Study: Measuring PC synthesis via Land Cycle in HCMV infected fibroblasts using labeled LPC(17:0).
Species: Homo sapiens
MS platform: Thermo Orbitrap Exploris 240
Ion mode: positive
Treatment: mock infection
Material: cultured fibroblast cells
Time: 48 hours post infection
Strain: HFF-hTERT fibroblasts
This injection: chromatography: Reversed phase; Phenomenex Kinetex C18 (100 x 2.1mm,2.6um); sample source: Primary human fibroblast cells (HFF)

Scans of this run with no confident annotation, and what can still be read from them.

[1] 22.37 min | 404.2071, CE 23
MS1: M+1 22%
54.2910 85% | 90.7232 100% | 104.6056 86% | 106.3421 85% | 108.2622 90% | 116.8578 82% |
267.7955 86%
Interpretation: Ion formula probably C22H30NO6+. This ion alone may not settle the call. Much of the strong signal is not assigned to this ion.

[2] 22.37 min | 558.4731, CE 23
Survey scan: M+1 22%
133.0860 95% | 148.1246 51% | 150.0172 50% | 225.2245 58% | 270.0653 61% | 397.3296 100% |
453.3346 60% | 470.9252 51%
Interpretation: Ion formula probably C32H64NO6+.

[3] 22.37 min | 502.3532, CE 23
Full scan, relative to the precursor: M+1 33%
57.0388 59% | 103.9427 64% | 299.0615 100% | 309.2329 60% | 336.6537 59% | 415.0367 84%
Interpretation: Likely siloxane background ion. A better scan would help confirm this.

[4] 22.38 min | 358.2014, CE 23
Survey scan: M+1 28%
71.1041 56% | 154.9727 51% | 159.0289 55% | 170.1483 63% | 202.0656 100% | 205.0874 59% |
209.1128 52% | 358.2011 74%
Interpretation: Composition C21H28NO4+; not identified further. A better scan would help confirm this.

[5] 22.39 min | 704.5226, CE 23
106.8453 6% | 164.9202 8% | 184.0732 100% (C5H15NO4P+) | 185.0770 8% | 211.7977 6% | 630.6434 6%
Interpretation: Ion formula probably C38H75NO8P+. The spectrum may be mixed.

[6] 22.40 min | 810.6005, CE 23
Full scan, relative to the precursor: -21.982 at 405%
164.9208 15% | 184.0735 100% (C5H15NO4P+) | 478.5859 12% | 601.7778 11% | 707.0414 10% | 810.6000 54% (C46H85NO8P+ (precursor))
Interpretation: Likely formula C46H84NO8P ([M+H]+, ion C46H85NO8P+).

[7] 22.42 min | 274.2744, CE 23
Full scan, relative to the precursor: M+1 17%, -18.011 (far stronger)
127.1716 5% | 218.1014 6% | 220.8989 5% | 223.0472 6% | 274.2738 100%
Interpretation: Ion formula probably C16H36NO2+.

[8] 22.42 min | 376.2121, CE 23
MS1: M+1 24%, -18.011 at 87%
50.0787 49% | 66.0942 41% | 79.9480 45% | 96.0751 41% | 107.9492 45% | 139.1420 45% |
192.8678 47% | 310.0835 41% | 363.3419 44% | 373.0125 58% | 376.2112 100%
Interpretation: Ion formula probably C21H30NO5+. This ion alone may not settle the call. Much of the strong signal is not assigned to this ion.

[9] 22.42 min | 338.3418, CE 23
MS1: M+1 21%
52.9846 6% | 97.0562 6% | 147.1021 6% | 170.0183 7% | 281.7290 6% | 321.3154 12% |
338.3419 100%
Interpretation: Composition C22H44NO+; not identified further.

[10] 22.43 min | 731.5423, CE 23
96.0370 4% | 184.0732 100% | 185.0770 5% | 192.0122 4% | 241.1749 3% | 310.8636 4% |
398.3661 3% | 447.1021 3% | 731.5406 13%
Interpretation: Likely the lipid PC 32:2 (C40H76NO8P, [M+H]+). The selected precursor is its M+1 isotope peak.

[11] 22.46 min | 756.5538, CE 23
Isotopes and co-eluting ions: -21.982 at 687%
105.9921 4% | 108.9617 4% | 145.0226 4% | 184.0733 100% (C5H15NO4P+) | 438.3407 5% | 697.4781 9% (C39H70O8P+) |
730.5582 5% | 756.5522 25% (C42H79NO8P+ (precursor))
Interpretation: Likely formula C42H78NO8P ([M+H]+, ion C42H79NO8P+).

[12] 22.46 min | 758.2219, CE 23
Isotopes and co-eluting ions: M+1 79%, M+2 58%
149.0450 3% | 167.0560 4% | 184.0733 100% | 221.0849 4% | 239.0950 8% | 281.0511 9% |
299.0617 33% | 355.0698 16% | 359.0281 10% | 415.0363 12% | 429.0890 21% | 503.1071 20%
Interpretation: Likely siloxane background ion.

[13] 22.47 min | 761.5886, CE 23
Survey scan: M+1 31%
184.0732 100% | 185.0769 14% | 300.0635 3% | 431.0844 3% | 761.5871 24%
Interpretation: Lipid PC 34:1 (C42H82NO8P, [M+H]+); chains and positions are not fixed. The selected precursor is its M+1 isotope peak.

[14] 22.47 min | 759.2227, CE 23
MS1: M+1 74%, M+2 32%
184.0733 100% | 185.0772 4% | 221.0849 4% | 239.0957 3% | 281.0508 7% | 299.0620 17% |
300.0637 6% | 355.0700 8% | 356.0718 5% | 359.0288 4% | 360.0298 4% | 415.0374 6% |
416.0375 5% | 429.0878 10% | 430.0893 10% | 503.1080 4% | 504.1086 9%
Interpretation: Unknown.

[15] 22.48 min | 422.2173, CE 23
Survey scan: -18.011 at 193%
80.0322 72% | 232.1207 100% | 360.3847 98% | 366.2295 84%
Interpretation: Ion formula probably C22H32NO7+. A better scan would help confirm this. Much of the strong signal is not assigned to this ion.

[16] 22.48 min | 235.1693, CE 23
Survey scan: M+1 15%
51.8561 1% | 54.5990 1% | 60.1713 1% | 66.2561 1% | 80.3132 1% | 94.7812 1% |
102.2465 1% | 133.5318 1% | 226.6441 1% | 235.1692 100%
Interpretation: Composition C15H23O2+; not identified further. A better scan would help confirm this.

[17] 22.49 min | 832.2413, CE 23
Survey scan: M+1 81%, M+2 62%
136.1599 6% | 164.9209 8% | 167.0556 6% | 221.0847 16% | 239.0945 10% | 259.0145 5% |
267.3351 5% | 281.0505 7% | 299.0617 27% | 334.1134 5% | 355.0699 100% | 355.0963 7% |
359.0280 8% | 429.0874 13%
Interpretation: Likely siloxane background ion.

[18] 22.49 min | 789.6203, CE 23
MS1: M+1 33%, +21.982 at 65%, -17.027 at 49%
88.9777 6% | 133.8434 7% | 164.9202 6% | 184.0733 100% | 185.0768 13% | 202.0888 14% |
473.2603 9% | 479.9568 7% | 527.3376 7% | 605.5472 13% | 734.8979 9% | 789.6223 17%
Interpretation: Likely the lipid PC 36:1 (C44H86NO8P, [M+H]+). The selected precursor is its M+1 isotope peak.

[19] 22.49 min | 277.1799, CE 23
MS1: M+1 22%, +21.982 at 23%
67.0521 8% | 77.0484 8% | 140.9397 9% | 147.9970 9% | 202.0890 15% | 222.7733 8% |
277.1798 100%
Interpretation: Ion formula probably C17H25O3+. A better scan would help confirm this.
